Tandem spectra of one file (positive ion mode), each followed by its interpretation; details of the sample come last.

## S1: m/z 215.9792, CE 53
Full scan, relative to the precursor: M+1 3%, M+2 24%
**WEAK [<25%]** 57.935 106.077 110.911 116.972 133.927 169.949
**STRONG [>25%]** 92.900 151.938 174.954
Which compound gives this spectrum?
Likely inorganic or metal-containing ion. It comes off at 1770 s.

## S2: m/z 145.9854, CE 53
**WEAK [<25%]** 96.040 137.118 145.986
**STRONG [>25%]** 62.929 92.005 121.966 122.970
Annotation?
Likely inorganic or metal-containing ion. It comes off at 1771 s.

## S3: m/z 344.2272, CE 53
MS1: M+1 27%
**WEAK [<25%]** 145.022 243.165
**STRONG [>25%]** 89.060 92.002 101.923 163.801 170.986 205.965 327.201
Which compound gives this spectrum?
Best ion formula, uncertain: C14H34NO8+. This spectrum alone may not be enough to confirm it. It comes off at 1771 s.

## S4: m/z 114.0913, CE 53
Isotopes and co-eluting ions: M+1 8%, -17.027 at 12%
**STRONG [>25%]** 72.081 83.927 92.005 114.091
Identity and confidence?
Best ion formula, uncertain: C6H12NO+. It comes off at 1774 s.

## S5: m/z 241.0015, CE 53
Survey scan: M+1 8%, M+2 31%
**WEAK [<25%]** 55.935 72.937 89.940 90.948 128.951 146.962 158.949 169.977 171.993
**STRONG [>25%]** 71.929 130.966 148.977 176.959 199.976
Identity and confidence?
Likely inorganic or metal-containing ion. It comes off at 1777 s.

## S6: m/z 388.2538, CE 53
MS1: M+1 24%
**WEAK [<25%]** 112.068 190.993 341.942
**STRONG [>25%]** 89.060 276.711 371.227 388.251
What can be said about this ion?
Likely Octaethylene glycol, OCCOCCOCCOCCOCCOCCOCCOCCO (C16H34O9, [M+NH4]+). It comes off at 1777 s.
Possible structures for C16H34O9 [M+NH4]+ (probability): Octaethylene glycol, OCCOCCOCCOCCOCCOCCOCCOCCO, p=0.75; none of these, p=0.25
Assigned peaks: 388.251 C16H38NO9+ precursor; 371.227 C16H35O9+ (loss of NH3); 89.060 C4H9O2+ from *CCOCCO

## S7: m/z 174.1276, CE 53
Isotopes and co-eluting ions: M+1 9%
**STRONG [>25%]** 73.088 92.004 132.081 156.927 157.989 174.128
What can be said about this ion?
The ion is C12H16N+. A better scan would help confirm this. It comes off at 1780 s.

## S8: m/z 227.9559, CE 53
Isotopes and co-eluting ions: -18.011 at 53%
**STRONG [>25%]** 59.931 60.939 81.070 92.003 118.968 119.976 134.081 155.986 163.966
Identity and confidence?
Likely inorganic or metal-containing ion. It comes off at 1781 s.

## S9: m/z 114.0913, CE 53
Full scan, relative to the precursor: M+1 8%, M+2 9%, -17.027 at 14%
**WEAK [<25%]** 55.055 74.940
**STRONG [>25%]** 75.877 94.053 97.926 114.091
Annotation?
Best ion formula, uncertain: C6H12NO+. It comes off at 1800 s.

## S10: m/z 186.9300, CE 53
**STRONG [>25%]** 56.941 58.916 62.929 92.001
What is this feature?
Likely inorganic or metal-containing ion. It comes off at 1803 s.

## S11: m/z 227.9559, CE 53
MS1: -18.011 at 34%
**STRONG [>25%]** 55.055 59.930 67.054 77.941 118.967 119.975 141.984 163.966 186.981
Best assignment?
Likely inorganic or metal-containing ion. It comes off at 1803 s.

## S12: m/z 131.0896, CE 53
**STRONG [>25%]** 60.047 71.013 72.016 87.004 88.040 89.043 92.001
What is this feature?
The ion is C6H12NO2+. What was isolated is the M+1 isotope of that ion. The spectrum may be mixed. It comes off at 1807 s.

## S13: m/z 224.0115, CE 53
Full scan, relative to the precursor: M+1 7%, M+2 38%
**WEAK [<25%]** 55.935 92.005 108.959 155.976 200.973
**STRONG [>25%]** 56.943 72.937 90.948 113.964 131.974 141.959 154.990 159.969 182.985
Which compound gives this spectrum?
Likely inorganic or metal-containing ion. It comes off at 1810 s.

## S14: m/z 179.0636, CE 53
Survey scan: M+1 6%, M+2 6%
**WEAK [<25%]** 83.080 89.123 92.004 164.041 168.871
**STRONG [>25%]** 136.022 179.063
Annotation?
Best ion formula, uncertain: C9H11N2S+. A better scan would help confirm this. It comes off at 1810 s.

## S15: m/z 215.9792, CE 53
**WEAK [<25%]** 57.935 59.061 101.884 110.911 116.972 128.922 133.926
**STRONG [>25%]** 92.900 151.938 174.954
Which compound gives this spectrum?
Likely inorganic or metal-containing ion. It comes off at 1816 s.

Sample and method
Mass spectrometer: Thermo Q Exactive Orbitrap
Run type: blank
Title: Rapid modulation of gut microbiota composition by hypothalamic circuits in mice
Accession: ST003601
